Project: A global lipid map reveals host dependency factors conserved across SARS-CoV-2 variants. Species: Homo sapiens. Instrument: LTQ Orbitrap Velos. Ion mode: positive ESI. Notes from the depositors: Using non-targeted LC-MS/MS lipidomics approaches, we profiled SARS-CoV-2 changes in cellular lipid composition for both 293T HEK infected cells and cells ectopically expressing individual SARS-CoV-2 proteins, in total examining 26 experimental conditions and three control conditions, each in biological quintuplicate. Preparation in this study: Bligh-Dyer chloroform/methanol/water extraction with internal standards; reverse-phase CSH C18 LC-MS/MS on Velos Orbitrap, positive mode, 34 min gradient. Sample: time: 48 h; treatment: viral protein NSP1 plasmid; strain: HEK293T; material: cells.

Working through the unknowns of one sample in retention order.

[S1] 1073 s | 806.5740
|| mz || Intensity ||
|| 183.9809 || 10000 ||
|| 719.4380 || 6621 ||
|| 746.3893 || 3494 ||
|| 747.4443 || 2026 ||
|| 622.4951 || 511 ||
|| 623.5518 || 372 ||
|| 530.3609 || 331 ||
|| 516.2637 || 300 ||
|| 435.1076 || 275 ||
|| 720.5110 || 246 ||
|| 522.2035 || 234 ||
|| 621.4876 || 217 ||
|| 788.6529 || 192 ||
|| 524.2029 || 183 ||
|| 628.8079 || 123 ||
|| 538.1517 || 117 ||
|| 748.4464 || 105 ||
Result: A weak lead: PC 38:6, C46H81NO8P, [M]+. Some main peaks are unassigned, so the spectrum may be mixed.

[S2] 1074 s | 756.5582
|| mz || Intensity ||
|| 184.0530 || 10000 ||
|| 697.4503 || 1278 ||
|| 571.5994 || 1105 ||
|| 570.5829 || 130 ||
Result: Likely the lipid PC 34:3 (C42H78NO8P, [M+H]+). A better scan would help confirm this. (p = 0.75)

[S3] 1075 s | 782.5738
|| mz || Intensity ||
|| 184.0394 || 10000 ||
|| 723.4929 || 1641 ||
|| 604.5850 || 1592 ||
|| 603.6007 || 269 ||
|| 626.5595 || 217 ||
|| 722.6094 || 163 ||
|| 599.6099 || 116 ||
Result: Ion formula probably C44H81NO8P+. A better scan would help confirm this.

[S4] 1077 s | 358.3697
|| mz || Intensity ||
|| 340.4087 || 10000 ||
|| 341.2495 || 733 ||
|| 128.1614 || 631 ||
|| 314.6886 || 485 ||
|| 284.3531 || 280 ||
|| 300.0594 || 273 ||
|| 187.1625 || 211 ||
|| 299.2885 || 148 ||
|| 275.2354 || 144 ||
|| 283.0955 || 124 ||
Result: Ion formula probably C22H48NO2+.

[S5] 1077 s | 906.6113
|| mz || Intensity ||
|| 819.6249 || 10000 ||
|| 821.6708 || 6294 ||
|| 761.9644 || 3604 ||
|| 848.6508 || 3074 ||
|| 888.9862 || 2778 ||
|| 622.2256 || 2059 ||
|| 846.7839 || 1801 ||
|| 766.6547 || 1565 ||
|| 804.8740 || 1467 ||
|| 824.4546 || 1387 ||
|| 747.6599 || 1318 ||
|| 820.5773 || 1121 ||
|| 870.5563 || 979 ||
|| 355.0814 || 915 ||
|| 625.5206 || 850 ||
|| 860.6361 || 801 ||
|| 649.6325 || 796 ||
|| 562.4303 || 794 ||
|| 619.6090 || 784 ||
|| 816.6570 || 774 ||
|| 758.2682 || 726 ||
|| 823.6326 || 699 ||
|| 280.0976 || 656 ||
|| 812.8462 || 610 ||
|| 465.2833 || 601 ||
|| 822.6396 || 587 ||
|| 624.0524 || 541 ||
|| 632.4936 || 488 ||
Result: Ion formula probably C47H89NO13P+. Some main peaks are unassigned, so the spectrum may be mixed.

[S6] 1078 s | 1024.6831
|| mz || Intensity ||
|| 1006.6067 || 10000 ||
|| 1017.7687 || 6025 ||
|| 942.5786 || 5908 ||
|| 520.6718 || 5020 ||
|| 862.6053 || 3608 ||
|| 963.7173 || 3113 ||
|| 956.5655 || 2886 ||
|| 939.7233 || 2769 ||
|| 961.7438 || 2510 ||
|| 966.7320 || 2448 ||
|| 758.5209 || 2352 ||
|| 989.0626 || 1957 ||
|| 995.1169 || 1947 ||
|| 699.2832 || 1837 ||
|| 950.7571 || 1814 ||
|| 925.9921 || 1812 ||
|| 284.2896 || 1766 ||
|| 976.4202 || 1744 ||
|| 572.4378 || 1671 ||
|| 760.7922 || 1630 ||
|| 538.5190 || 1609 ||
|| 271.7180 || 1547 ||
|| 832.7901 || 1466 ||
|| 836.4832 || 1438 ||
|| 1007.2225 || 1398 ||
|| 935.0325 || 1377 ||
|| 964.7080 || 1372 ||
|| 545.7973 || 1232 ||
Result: Ion formula probably C52H98NO18+. Some main peaks are unassigned, so the spectrum may be mixed.

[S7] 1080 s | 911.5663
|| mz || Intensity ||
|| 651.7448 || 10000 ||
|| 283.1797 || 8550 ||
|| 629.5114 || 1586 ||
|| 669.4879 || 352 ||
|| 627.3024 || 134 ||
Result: Ion formula probably C47H85NaO13P+. A better scan would help confirm this.

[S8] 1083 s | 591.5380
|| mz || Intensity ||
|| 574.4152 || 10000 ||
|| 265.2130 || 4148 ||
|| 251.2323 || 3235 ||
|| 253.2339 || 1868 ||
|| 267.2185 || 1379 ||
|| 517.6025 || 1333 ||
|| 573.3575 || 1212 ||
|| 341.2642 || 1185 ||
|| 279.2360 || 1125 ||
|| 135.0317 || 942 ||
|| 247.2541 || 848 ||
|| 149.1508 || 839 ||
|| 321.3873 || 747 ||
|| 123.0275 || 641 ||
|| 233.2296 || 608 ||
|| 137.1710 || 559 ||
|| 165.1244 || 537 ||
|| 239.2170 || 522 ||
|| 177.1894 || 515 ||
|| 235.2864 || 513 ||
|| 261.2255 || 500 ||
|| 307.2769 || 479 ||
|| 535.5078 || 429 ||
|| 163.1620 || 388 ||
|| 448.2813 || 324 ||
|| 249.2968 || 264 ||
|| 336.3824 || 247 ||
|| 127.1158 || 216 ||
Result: Ion formula probably C38H71O4+. A better scan would help confirm this. Some main peaks are unassigned, so the spectrum may be mixed.

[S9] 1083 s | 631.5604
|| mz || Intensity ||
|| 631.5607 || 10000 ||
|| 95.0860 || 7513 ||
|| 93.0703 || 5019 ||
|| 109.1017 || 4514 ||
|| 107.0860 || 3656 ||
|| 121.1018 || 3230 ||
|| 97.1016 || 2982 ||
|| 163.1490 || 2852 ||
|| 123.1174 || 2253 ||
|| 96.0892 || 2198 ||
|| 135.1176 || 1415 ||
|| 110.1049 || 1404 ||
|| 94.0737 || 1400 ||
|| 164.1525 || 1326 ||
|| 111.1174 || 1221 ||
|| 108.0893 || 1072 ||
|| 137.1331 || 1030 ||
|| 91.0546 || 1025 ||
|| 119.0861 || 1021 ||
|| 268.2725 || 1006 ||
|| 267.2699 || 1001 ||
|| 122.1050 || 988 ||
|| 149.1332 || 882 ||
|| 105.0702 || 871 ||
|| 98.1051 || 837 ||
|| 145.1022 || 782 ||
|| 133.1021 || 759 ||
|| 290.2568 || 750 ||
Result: Fragments with one fitting formula: 163.1490 C12H19+, 149.1332 C11H17+, 145.1022 C11H13+, 137.1331 C10H17+, 135.1176 C10H15+, 133.1021 C10H13+, 123.1174 C9H15+, 121.1018 C9H13+, 119.0861 C9H11+, 111.1174 C8H15+, 109.1017 C8H13+, 107.0860 C8H11+, 105.0702 C8H9+, 97.1016 C7H13+, 95.0860 C7H11+, 93.0703 C7H9+, 91.0546 C7H7+. No formula scored well. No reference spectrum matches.

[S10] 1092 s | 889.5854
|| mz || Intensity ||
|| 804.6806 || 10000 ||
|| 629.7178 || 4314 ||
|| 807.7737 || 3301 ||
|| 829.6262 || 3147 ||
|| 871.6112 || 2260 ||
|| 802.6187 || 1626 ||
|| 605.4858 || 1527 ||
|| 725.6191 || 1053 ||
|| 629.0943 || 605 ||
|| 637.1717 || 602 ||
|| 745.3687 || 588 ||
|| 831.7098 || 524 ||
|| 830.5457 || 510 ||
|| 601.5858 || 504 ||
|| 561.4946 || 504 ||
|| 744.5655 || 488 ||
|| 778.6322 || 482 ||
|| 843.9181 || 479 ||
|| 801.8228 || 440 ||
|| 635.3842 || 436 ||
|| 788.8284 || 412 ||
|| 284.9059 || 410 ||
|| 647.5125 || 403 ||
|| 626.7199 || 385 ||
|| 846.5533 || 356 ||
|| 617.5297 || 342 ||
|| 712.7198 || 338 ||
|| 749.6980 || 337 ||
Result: Ion formula probably C47H86O13P+. A better scan would help confirm this. Some main peaks are unassigned, so the spectrum may be mixed.

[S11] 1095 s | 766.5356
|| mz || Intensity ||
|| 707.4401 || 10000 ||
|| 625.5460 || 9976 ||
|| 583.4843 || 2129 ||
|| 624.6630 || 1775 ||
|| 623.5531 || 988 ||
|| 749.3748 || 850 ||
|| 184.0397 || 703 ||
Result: Ion formula probably C43H75NO8P+. The selected precursor is its M+2 isotope peak.

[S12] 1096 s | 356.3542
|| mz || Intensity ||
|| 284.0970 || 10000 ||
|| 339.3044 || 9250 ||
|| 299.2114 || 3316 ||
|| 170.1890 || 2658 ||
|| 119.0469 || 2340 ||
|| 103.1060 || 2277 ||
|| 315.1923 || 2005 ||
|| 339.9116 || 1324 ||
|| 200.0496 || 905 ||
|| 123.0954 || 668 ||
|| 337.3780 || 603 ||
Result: Ion formula probably C22H46NO2+.

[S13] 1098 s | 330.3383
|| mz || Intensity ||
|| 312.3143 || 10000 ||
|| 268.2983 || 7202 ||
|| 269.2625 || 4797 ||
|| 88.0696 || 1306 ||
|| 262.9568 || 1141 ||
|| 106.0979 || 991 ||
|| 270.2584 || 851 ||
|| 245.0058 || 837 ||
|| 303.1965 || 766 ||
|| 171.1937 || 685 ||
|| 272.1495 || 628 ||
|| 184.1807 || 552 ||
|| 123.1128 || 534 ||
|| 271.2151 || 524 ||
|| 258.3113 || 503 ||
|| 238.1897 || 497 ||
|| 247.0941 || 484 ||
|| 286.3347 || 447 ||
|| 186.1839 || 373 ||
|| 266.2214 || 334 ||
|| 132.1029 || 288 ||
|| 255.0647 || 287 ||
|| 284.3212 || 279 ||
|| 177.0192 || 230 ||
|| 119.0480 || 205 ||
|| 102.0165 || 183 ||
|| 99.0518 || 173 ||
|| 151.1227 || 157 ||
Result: Ion formula probably C20H44NO2+. Some main peaks are unassigned, so the spectrum may be mixed.

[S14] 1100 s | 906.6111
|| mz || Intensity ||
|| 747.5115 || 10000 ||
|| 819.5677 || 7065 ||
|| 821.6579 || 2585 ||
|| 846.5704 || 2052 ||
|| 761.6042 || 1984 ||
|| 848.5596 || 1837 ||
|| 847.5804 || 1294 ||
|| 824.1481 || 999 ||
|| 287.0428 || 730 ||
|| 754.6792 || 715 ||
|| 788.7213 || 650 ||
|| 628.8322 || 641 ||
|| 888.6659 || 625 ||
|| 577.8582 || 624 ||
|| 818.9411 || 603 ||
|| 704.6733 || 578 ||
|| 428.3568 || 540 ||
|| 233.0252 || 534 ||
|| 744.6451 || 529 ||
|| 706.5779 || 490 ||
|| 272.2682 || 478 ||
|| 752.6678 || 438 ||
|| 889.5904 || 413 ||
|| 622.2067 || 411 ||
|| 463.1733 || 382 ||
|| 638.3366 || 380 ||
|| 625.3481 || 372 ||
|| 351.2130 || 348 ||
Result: Ion formula probably C47H89NO13P+. A better scan would help confirm this.

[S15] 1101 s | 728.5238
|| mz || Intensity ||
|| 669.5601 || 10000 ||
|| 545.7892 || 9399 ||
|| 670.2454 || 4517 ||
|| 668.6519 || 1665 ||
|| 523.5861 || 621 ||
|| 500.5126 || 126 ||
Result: Composition C38H76NNaO8P+; not identified further. A better scan would help confirm this. Some main peaks are unassigned, so the spectrum may be mixed.

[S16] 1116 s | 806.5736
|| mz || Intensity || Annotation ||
|| 184.0620 || 10000 || C8H10NO4+ ||
|| 746.5425 || 1359 ||  ||
|| 747.5571 || 1196 ||  ||
|| 623.5373 || 349 ||  ||
|| 719.5896 || 266 ||  ||
|| 496.3591 || 219 ||  ||
|| 745.6635 || 215 ||  ||
|| 806.5832 || 189 || precursor ||
|| 550.4802 || 175 ||  ||
|| 622.5956 || 160 ||  ||
|| 788.6951 || 146 ||  ||
|| 621.6020 || 139 ||  ||
|| 450.3460 || 135 ||  ||
|| 770.6524 || 118 ||  ||
|| 578.2653 || 114 ||  ||
Result: Ion C46H81NO8P+, likely [M+H]+ of C46H80NO8P; structure open. Class: Glycerophospholipids. A better scan would help confirm this. (p = 0.82)

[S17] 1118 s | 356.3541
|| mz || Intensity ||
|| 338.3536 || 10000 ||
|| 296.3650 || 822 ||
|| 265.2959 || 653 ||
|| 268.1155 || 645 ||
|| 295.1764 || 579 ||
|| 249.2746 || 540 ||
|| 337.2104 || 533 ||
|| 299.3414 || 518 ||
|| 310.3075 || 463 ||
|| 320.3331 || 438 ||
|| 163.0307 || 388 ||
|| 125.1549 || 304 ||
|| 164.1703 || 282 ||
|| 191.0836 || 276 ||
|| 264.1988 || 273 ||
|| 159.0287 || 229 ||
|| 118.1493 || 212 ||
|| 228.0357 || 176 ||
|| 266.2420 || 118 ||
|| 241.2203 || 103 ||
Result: Composition C22H46NO2+; not identified further. Some main peaks are unassigned, so the spectrum may be mixed.

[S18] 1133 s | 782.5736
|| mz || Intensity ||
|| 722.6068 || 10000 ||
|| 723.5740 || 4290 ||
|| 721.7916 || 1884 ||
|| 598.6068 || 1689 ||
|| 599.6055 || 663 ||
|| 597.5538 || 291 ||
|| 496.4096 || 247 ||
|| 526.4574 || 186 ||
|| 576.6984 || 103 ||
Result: Ion formula probably C44H81NO8P+. A better scan would help confirm this. Some main peaks are unassigned, so the spectrum may be mixed.

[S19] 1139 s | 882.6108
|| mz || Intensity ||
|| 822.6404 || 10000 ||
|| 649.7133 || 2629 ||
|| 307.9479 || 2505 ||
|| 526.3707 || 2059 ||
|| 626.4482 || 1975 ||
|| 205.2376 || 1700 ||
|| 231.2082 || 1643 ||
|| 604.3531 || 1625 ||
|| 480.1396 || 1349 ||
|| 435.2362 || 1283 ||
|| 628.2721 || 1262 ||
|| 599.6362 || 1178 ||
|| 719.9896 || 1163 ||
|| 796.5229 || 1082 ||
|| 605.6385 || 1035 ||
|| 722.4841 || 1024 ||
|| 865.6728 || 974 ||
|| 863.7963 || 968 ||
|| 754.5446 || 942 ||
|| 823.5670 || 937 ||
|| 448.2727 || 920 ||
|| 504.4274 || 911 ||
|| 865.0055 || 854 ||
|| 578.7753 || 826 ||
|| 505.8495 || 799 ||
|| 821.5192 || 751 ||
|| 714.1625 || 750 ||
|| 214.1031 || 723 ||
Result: Ion formula probably C45H89NO13P+. Another ion of the same compound would help confirm this. Some main peaks are unassigned, so the spectrum may be mixed.
